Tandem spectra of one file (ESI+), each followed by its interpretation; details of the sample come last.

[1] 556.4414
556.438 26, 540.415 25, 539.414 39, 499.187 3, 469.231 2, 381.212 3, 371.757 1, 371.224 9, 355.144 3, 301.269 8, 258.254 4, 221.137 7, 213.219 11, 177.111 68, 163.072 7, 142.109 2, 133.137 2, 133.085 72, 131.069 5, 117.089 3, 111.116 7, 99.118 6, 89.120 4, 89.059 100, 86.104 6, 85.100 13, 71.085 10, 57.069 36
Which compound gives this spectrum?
[M+NH4]+ of C28H58O9; a weak lead is Octaethylene glycol monododecyl ether, CCCCCCCCCCCCOCCOCCOCCOCCOCCOCCOCCOCCO or something close to it. Likely class: Organooxygen compounds. Estimated probability 0.55. It comes off at 10.8 min.
Assigned peaks: 556.438 precursor | 539.414 C28H59O9+ loss of NH3 | 221.137 C10H21O5+ | 177.111 C8H17O4+ | 133.085 C6H13O3+ | 89.059 C4H9O2+ | 85.100 C6H13+ | 71.085 C5H11+ | 57.069 C4H9+
Chance of each structure for C28H58O9 [M+NH4]+: Octaethylene glycol monododecyl ether, CCCCCCCCCCCCOCCOCCOCCOCCOCCOCCOCCOCCO (0.55) | none of these (0.45)

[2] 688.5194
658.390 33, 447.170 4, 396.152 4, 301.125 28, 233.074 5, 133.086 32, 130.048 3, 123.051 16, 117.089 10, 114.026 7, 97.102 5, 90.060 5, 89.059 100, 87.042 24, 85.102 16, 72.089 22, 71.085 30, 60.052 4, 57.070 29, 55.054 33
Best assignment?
[M+NH4]+ of C34H70O12; a weak lead is CCCCCCCCCCCCOCCOCCOCCOCCOCCOCCOCCOCCOCCOCCOCCO or something close to it. Estimated probability 0.58. It comes off at 10.8 min.
Assigned peaks: 133.086 C6H13O3+ | 97.102 C7H13+ | 89.059 C4H9O2+ | 85.102 C6H13+ | 71.085 C5H11+ | 57.070 C4H9+ | 55.054 C4H7+
Chance of each structure for C34H70O12 [M+NH4]+: CCCCCCCCCCCCOCCOCCOCCOCCOCCOCCOCCOCCOCCOCCOCCO (0.58) | CCCCCCCCOCCOCCOCCOCCOCCOCCOCCOCCOCCOCCOCCOCCCC (0.06) | CCCCCCCOCCOCCOCCOCCOCCOCCOCCOCCOCCOCCOCCOCCCCC (0.05) | CCCCCCCOCCOCCOCCOCCOCCOCCOCCOCCOCCOCCOCCOCC(C)CC (0.03) | CCCCCCCCCOCCOCCOCCOCCOCCOCCOCCOCCOCCOCCOCCOCCC (0.03) | none of these (0.25)

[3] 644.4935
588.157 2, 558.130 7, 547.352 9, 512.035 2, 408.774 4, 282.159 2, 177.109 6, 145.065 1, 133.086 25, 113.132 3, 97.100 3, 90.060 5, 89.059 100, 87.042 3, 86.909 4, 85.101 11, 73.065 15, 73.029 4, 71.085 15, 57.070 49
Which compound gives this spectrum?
[M+NH4]+ of C32H66O11; a weak lead is CCCCCCCCCCCCOCCOCCOCCOCCOCCOCCOCCOCCOCCOCCO or something close to it. Likely class: Organooxygen compounds. Estimated probability 0.52. It comes off at 10.8 min.
Assigned peaks: 133.086 C6H13O3+ | 89.059 C4H9O2+ | 85.101 C6H13+ | 73.065 C4H9O+ | 73.029 C3H5O2+ | 71.085 C5H11+ | 57.070 C4H9+
Chance of each structure for C32H66O11 [M+NH4]+: CCCCCCCCCCCCOCCOCCOCCOCCOCCOCCOCCOCCOCCOCCO (0.52) | none of these (0.48)

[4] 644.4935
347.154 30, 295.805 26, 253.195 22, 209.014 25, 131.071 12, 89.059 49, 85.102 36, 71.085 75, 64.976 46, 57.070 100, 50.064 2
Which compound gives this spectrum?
[M+NH4]+ of C32H66O11; a weak lead is CCCCCCCCCCCCOCCOCCOCCOCCOCCOCCOCCOCCOCCOCCO or something close to it. Estimated probability 0.63. It comes off at 10.8 min.
Assigned peaks: 347.154 C12H27O11+ | 253.195 C19H25+ | 131.071 C6H11O3+ | 89.059 C4H9O2+ | 85.102 C6H13+ | 71.085 C5H11+ | 57.070 C4H9+
Chance of each structure for C32H66O11 [M+NH4]+: CCCCCCCCCCCCOCCOCCOCCOCCOCCOCCOCCOCCOCCOCCO (0.63) | none of these (0.37)

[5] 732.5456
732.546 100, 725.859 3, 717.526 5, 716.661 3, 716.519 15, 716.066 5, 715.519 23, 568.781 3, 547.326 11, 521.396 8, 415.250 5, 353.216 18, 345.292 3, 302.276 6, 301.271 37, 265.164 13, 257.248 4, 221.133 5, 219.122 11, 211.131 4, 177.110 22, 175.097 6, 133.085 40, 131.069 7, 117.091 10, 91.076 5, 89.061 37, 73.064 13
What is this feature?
Tentative composition C36H78NO13+. A better scan would help confirm this. It comes off at 10.9 min.

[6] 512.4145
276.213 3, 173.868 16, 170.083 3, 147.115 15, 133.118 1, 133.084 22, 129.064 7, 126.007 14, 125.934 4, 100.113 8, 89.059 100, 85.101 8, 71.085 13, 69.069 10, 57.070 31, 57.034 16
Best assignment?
[M+NH4]+ of C26H54O8; a weak lead is Dodecylheptaglycol, CCCCCCCCCCCCOCCOCCOCCOCCOCCOCCOCCO or something close to it. Estimated probability 0.69. It comes off at 10.9 min.
Assigned peaks: 89.059 C4H9O2+ | 85.101 C6H13+ | 71.085 C5H11+ | 69.069 C5H9+ | 57.070 C4H9+ | 57.034 C3H5O+
Chance of each structure for C26H54O8 [M+NH4]+: Dodecylheptaglycol, CCCCCCCCCCCCOCCOCCOCCOCCOCCOCCOCCO (0.69) | none of these (0.31)

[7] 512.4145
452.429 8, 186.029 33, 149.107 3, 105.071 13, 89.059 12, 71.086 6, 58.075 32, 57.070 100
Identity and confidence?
[M+NH4]+ of C26H54O8; a weak lead is Dodecylheptaglycol, CCCCCCCCCCCCOCCOCCOCCOCCOCCOCCOCCO or something close to it. Estimated probability 0.53. It comes off at 10.9 min.
Assigned peaks: 89.059 C4H9O2+ | 71.086 C5H11+ | 57.070 C4H9+
Chance of each structure for C26H54O8 [M+NH4]+: Dodecylheptaglycol, CCCCCCCCCCCCOCCOCCOCCOCCOCCOCCOCCO (0.53) | none of these (0.47)

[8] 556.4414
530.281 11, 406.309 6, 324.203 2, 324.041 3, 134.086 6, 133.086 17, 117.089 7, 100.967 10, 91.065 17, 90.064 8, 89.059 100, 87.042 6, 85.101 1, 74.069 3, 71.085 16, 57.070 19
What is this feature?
Likely formula C28H58O9 ([M+NH4]+, ion C28H62NO9+). A better scan would help confirm this. Estimated probability 0.93. It comes off at 10.9 min.
Assigned peaks: 133.086 C6H13O3+ | 89.059 C4H9O2+ | 71.085 C5H11+ | 57.070 C4H9+
Chance of each structure for C28H58O9 [M+NH4]+: Octaethylene glycol monododecyl ether, CCCCCCCCCCCCOCCOCCOCCOCCOCCOCCOCCOCCO (0.45) | CCCCCCOCCOCCOCCOCCOCCOCCOCCOCCOCCCCCC (0.04) | none of these (0.51)

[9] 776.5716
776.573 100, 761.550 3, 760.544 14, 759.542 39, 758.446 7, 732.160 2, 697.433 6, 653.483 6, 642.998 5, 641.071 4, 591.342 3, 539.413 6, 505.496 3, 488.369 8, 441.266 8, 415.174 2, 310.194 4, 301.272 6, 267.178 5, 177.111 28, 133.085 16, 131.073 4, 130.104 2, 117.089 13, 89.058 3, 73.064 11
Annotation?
Tentative composition C38H82NO14+. Estimated probability 0.57. It comes off at 10.9 min.
Assigned peaks: 776.573 precursor | 759.542 C38H79O14+ loss of NH3 | 539.413 C28H59O9+ | 301.272 C18H37O3+ | 267.178 C12H27O6+ | 177.111 C8H17O4+ | 133.085 C6H13O3+ | 73.064 C4H9O+

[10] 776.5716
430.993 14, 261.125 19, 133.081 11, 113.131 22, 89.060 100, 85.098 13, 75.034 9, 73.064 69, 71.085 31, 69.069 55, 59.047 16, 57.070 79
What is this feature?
[M+NH4]+ of C38H78O14; a weak lead is CCCCCCCCCCCCOCCOCCOCCOCCOCCOCCOCCOCCOCCOCCOCCOCCOCCO or something close to it. A better scan would help confirm this. Estimated probability 0.66. It comes off at 10.9 min.
Assigned peaks: 89.060 C4H9O2+ | 73.064 C4H9O+ | 71.085 C5H11+ | 69.069 C5H9+ | 57.070 C4H9+
Chance of each structure for C38H78O14 [M+NH4]+: CCCCCCCCCCCCOCCOCCOCCOCCOCCOCCOCCOCCOCCOCCOCCOCCOCCO (0.66) | none of these (0.34)

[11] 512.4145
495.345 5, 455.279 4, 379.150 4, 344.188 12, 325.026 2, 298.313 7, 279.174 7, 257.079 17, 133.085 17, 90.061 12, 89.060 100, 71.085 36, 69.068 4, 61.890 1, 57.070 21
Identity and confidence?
[M+NH4]+ of C26H54O8; a weak lead is Dodecylheptaglycol, CCCCCCCCCCCCOCCOCCOCCOCCOCCOCCOCCO or something close to it. Estimated probability 0.70. It comes off at 10.9 min.
Assigned peaks: 133.085 C6H13O3+ | 89.060 C4H9O2+ | 71.085 C5H11+ | 57.070 C4H9+
Chance of each structure for C26H54O8 [M+NH4]+: Dodecylheptaglycol, CCCCCCCCCCCCOCCOCCOCCOCCOCCOCCOCCO (0.70) | none of these (0.30)

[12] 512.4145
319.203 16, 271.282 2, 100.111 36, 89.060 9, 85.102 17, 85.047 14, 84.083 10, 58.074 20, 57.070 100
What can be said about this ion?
The ion is C26H58NO8+. A better scan would help confirm this. It comes off at 10.9 min.

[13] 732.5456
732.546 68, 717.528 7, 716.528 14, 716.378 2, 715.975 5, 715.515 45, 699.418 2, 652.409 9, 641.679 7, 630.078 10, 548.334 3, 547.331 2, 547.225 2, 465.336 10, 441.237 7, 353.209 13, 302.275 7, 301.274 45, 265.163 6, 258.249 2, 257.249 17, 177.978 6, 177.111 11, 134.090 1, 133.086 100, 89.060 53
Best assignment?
Likely formula C36H74O13 ([M+NH4]+, ion C36H78NO13+). Estimated probability 0.74. It comes off at 10.9 min.
Assigned peaks: 732.546 precursor | 715.515 C36H75O13+ loss of NH3 | 353.209 C23H29O3+ | 301.274 C18H37O3+ | 265.163 C12H25O6+ | 177.111 C8H17O4+ | 133.086 C6H13O3+ | 89.060 C4H9O2+
Chance of each structure for C36H74O13 [M+NH4]+: CCCCCCCCCCCCOCCOCCOCCOCCOCCOCCOCCOCCOCCOCCOCCOCCO (0.38) | none of these (0.62)

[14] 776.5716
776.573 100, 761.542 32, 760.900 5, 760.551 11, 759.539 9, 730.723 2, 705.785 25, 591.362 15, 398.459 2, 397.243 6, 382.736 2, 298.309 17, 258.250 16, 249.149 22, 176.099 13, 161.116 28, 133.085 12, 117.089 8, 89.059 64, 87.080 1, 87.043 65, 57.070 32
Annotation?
Tentative composition C38H82NO14+. A better scan would help confirm this. Estimated probability 0.77. It comes off at 10.9 min.
Assigned peaks: 776.573 precursor | 397.243 C18H37O9+ | 298.309 C19H40NO+ | 249.149 C15H21O3+ | 161.116 C8H17O3+ | 89.059 C4H9O2+ | 87.043 C4H7O2+ | 57.070 C4H9+

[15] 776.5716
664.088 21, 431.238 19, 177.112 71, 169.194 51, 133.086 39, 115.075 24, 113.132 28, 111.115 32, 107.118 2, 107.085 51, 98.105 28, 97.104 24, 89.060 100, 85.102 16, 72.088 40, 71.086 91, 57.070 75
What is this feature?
Likely CCCCCCCCCCCCOCCOCCOCCOCCOCCOCCOCCOCCOCCOCCOCCOCCOCCO or a close isomer (C38H78O14, [M+NH4]+). Estimated probability 0.72. It comes off at 10.9 min.
Assigned peaks: 177.112 C8H17O4+ | 169.194 C12H25+ | 133.086 C6H13O3+ | 115.075 C6H11O2+ | 113.132 C8H17+ | 107.085 C8H11+ | 89.060 C4H9O2+ | 71.086 C5H11+ | 57.070 C4H9+
Chance of each structure for C38H78O14 [M+NH4]+: CCCCCCCCCCCCOCCOCCOCCOCCOCCOCCOCCOCCOCCOCCOCCOCCOCCO (0.72) | none of these (0.28)

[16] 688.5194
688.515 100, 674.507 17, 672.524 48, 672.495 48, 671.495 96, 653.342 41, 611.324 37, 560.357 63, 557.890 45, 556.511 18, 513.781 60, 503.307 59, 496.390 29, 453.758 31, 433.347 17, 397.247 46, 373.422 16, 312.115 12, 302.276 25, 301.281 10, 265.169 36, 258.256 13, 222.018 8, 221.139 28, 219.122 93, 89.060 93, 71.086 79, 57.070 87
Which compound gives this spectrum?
Tentative composition C34H74NO12+. It comes off at 10.9 min.

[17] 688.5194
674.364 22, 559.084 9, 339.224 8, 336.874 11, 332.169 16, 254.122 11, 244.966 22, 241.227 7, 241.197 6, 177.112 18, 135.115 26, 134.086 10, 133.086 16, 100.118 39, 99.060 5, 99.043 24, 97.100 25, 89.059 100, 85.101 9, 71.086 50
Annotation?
Likely formula C34H70O12 ([M+NH4]+, ion C34H74NO12+). Estimated probability 0.79. It comes off at 10.9 min.
Assigned peaks: 332.169 C15H26NO7+ | 254.122 C9H20NO7+ | 177.112 C8H17O4+ | 133.086 C6H13O3+ | 99.043 C5H7O2+ | 97.100 C7H13+ | 89.059 C4H9O2+ | 85.101 C6H13+ | 71.086 C5H11+
Chance of each structure for C34H70O12 [M+NH4]+: CCCCCCCCCCCCOCCOCCOCCOCCOCCOCCOCCOCCOCCOCCOCCO (0.46) | CCCCCCCCOCCOCCOCCOCCOCCOCCOCCOCCOCCOCCOCCOCCCC (0.04) | CCCCCCCOCCOCCOCCOCCOCCOCCOCCOCCOCCOCCOCCOCCCCC (0.03) | none of these (0.47)

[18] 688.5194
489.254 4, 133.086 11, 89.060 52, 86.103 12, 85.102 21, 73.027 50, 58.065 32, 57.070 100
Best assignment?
Tentative composition C34H74NO12+. Estimated probability 0.59. It comes off at 10.9 min.
Assigned peaks: 133.086 C6H13O3+ | 89.060 C4H9O2+ | 85.102 C6H13+ | 73.027 C3H5O2+ | 57.070 C4H9+

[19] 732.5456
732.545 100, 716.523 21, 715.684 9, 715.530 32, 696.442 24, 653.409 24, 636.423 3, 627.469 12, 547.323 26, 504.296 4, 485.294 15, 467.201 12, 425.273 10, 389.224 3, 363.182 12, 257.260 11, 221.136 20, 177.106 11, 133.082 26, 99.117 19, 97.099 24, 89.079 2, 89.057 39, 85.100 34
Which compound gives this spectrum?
Likely formula C36H74O13 ([M+NH4]+, ion C36H78NO13+). It comes off at 10.9 min.

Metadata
Species: Tolypocladium inflatum
Mass spectrometer: 6545 Q-TOF LC/MS
Preparation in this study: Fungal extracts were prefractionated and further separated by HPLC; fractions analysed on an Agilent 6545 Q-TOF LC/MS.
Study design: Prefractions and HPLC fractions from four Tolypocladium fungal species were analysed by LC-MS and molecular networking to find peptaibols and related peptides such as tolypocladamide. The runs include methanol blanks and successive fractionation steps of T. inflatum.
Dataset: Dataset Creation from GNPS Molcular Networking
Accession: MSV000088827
